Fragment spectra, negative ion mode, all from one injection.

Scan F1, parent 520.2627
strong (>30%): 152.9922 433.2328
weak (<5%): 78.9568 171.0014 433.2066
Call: A weak lead: LPS 18:2, C24H44NO9P, [M-H]-.

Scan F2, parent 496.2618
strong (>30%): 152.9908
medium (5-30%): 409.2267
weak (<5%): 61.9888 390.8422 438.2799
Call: A weak lead: LPS 16:0, C22H44NO9P, [M-H]-.

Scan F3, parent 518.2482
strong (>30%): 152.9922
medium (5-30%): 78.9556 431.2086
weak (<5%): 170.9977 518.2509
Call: The ion is C24H41NO9P-.

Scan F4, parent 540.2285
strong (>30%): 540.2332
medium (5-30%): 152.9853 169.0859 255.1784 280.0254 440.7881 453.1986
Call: Tentative composition C24H40NNaO9P-. This ion alone may not settle the call.

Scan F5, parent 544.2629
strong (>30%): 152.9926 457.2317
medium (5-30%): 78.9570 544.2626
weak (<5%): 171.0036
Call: The ion is C24H44NNaO9P-. This ion alone may not settle the call.

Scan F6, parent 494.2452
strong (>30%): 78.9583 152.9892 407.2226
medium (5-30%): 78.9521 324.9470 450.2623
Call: Tentative composition C22H41NO9P-. A better scan would help confirm this.
Assigned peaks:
  78.9583 O3P-
  407.2226 C19H36O7P- loss of C3H5NO2
  450.2623 C21H41NO7P- loss of CO2

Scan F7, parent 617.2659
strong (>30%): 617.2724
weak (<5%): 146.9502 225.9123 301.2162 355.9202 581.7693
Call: Likely the lipid LPI 18:2 (C27H49O12P, [M+Na-2H]-). This ion alone may not settle the call.
Assigned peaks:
  146.9502 C3O5P-
  617.2724 C27H47NaO12P- (precursor)
